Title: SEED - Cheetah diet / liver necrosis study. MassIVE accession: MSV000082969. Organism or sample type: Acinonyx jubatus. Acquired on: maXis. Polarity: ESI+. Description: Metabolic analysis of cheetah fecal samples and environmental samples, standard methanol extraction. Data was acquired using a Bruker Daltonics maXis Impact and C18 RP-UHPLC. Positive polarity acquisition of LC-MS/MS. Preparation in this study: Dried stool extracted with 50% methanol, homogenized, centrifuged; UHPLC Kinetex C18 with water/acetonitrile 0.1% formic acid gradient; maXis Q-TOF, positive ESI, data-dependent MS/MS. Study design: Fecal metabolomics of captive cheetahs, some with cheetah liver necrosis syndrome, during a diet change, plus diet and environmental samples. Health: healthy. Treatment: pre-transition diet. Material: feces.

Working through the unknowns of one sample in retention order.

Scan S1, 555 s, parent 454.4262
437.419:77 436.415:216[C28H54NO2+ (loss of H2O)] 409.423:76 408.421:266[C27H54NO+ (loss of CH2O2)] 338.341:31 271.320:196 270.316:999[C18H40N+] 269.306:37 268.301:194[C18H38N+] 185.137:62 184.134:505[C10H18NO2+] 167.127:114 166.123:795[C10H16NO+] 139.131:71 138.128:695[C9H16N+] 121.102:98[C9H13+] 93.070:45[C7H9+] 85.102:48[C6H13+]
-> Tentatively 10-(octadecylamino)-10-oxodecanoic acid, CCCCCCCCCCCCCCCCCCNC(=O)CCCCCCCCC(=O)O or a related isomer (C28H55NO3, [M+H]+). Class: Fatty Acyls.
Structure candidates for C28H55NO3 [M+H]+, most likely first: 10-(octadecylamino)-10-oxodecanoic acid, CCCCCCCCCCCCCCCCCCNC(=O)CCCCCCCCC(=O)O, p=0.69; not listed, p=0.31

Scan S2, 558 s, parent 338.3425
338.340:470[C22H44NO+ precursor] 321.315:294[C22H41O+ (loss of NH3)] 303.305:371[C22H39+ (loss of H2O + NH3)] 163.148:340[C12H19+] 149.133:535[C11H17+] 139.112:420[C9H15O+] 135.117:621[C10H15+] 125.097:317[C8H13O+] 123.116:294[C9H15+] 121.101:555[C9H13+] 114.092:565[C6H12NO+] 111.117:370[C8H15+] 111.082:324[C7H11O+] 109.102:342[C8H13+] 107.085:630 100.075:519[C5H10NO+] 97.102:768[C7H13+] 97.066:535 95.086:428[C7H11+] 93.071:456[C7H9+] 83.086:999[C6H11+] 69.071:330
-> C22H44NO+; most likely C22H43NO as [M+H]+. No structure assigned. Class: Fatty Acyls.

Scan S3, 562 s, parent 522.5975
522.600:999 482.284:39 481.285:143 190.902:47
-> Ion formula probably C36H76N+. This scan alone may not settle the call.

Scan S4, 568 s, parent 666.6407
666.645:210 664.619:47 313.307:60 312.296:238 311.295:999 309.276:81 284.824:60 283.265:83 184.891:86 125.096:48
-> Reads as siloxane background ion. This scan alone may not settle the call.

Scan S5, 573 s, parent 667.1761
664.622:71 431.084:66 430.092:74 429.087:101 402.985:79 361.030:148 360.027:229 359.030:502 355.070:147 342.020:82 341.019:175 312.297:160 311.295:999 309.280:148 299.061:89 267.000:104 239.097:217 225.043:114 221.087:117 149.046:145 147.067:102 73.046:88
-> Reads as siloxane background ion.

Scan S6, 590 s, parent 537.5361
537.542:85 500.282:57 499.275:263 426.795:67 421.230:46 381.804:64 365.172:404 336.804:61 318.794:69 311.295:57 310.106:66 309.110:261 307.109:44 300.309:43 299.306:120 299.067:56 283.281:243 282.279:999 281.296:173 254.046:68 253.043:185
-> [M+H]+ of C34H68N2O2; probably N-[2-(hexadecanoylamino)ethyl]hexadecanamide, CCCCCCCCCCCCCCCC(=O)NCCNC(=O)CCCCCCCCCCCCCCC or a near isomer.

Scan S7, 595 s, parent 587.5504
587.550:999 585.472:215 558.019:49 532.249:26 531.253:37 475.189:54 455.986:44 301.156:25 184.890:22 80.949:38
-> The ion is C36H72N2NaO2+. This ion alone may not settle the call.

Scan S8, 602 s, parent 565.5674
565.566:71[C36H73N2O2+ precursor] 328.341:51 327.337:217[C20H43N2O+] 312.318:31 311.314:241 310.311:999[C20H40NO+] 309.327:192[C20H41N2+] 300.310:55 299.306:225[C18H39N2O+] 283.283:205 282.280:999[C18H36NO+] 281.296:178[C18H37N2+]
-> [M+H]+ of C36H72N2O2; probably N-[2-(hexadecanoylamino)ethyl]octadecanamide, CCCCCCCCCCCCCCCCCC(=O)NCCNC(=O)CCCCCCCCCCCCCCC or a near isomer. Class: Fatty Acyls.
Structure candidates for C36H72N2O2 [M+H]+, most likely first: N-[2-(hexadecanoylamino)ethyl]octadecanamide, CCCCCCCCCCCCCCCCCC(=O)NCCNC(=O)CCCCCCCCCCCCCCC, p=0.73; not listed, p=0.27

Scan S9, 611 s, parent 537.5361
489.806:32 471.801:55 457.349:32 453.786:70 408.783:61 399.801:32 397.795:33 381.803:44 365.168:78 363.785:42 363.171:46 336.806:32 318.795:86 300.313:39 299.306:162[C18H39N2O+] 283.286:135 282.280:999[C18H36NO+] 281.297:196[C18H37N2+] 255.255:35 227.041:35
-> Tentatively N-[2-(hexadecanoylamino)ethyl]hexadecanamide, CCCCCCCCCCCCCCCC(=O)NCCNC(=O)CCCCCCCCCCCCCCC or a related isomer (C34H68N2O2, [M+H]+). Class: Fatty Acyls.
Structure candidates for C34H68N2O2 [M+H]+, most likely first: N-[2-(hexadecanoylamino)ethyl]hexadecanamide, CCCCCCCCCCCCCCCC(=O)NCCNC(=O)CCCCCCCCCCCCCCC, p=0.64; not listed, p=0.36

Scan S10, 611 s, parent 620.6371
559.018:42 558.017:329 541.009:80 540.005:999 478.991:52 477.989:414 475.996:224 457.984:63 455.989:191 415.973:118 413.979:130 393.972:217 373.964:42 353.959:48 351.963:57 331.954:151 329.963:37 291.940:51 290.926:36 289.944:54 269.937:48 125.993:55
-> Reads as inorganic or metal-containing ion.

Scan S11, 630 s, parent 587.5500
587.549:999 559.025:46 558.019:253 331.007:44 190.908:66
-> Reads as inorganic or metal-containing ion. This scan alone may not settle the call.

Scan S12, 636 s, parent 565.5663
565.573:107[C36H73N2O2+ precursor] 563.376:57 562.406:34 328.336:101 327.338:323[C20H43N2O+] 312.317:44 311.315:224 310.312:999[C20H40NO+] 309.326:134[C20H41N2+] 300.304:43 299.306:232[C18H39N2O+] 283.283:247 282.281:890[C18H36NO+] 282.236:38 281.296:82[C18H37N2+] 190.905:44
-> [M+H]+ of C36H72N2O2; probably N-[2-(hexadecanoylamino)ethyl]octadecanamide, CCCCCCCCCCCCCCCCCC(=O)NCCNC(=O)CCCCCCCCCCCCCCC or a near isomer. Class: Fatty Acyls.
Structure candidates for C36H72N2O2 [M+H]+, most likely first: N-[2-(hexadecanoylamino)ethyl]octadecanamide, CCCCCCCCCCCCCCCCCC(=O)NCCNC(=O)CCCCCCCCCCCCCCC, p=0.73; not listed, p=0.27

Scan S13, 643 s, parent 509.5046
507.331:37 311.314:66 310.311:213[C20H40NO+] 300.316:30 299.306:166[C18H39N2O+] 283.285:238 282.280:970[C18H36NO+] 281.295:138[C18H37N2+] 271.277:175 255.252:201 254.249:999[C16H32NO+] 253.265:129[C16H33N2+] 226.218:197[C14H28NO+] 225.235:31
-> Tentatively N-[2-(tetradecanoylamino)ethyl]hexadecanamide, CCCCCCCCCCCCCCCC(=O)NCCNC(=O)CCCCCCCCCCCCC or a related isomer (C32H64N2O2, [M+H]+). Class: Fatty Acyls.
Structure candidates for C32H64N2O2 [M+H]+, most likely first: N-[2-(tetradecanoylamino)ethyl]hexadecanamide, CCCCCCCCCCCCCCCC(=O)NCCNC(=O)CCCCCCCCCCCCC, p=0.50; not listed, p=0.50

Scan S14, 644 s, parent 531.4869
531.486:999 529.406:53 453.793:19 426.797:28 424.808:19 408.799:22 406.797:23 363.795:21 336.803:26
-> The ion is C32H64N2NaO2+. This ion alone may not settle the call.

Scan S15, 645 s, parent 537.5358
453.782:54 444.804:42 426.803:80 408.790:55 382.805:40 381.791:112 379.788:41 371.158:107 365.169:53 363.790:165 336.801:69 318.795:145 309.103:74 299.307:191[C18H39N2O+] 284.286:67 283.284:249 282.280:999[C18H36NO+] 281.296:145[C18H37N2+] 274.800:44 190.900:37 190.874:40
-> Tentatively N-[2-(hexadecanoylamino)ethyl]hexadecanamide, CCCCCCCCCCCCCCCC(=O)NCCNC(=O)CCCCCCCCCCCCCCC or a related isomer (C34H68N2O2, [M+H]+). Class: Fatty Acyls.
Structure candidates for C34H68N2O2 [M+H]+, most likely first: N-[2-(hexadecanoylamino)ethyl]hexadecanamide, CCCCCCCCCCCCCCCC(=O)NCCNC(=O)CCCCCCCCCCCCCCC, p=0.63; not listed, p=0.37

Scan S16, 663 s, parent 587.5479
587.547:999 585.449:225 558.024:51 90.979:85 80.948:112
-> Reads as inorganic or metal-containing ion. This scan alone may not settle the call.

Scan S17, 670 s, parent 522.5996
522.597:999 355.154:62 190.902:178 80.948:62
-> Ion formula probably C36H76N+.

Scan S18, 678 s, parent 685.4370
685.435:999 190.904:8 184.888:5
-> Reads as siloxane background ion. This scan alone may not settle the call.

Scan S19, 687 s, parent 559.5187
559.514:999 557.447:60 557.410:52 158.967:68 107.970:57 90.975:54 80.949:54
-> Reads as inorganic or metal-containing ion. This scan alone may not settle the call.

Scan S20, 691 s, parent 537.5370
300.308:49 299.306:194[C18H39N2O+] 283.283:215 282.280:999[C18H36NO+] 281.295:190[C18H37N2+]
-> Tentatively N-[2-(hexadecanoylamino)ethyl]hexadecanamide, CCCCCCCCCCCCCCCC(=O)NCCNC(=O)CCCCCCCCCCCCCCC or a related isomer (C34H68N2O2, [M+H]+). Class: Fatty Acyls.
Structure candidates for C34H68N2O2 [M+H]+, most likely first: N-[2-(hexadecanoylamino)ethyl]hexadecanamide, CCCCCCCCCCCCCCCC(=O)NCCNC(=O)CCCCCCCCCCCCCCC, p=0.68; not listed, p=0.32

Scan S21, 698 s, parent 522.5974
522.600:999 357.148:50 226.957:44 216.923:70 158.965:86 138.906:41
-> Ion formula probably C36H76N+.

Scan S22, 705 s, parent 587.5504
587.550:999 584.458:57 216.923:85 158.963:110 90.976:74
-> Reads as inorganic or metal-containing ion.
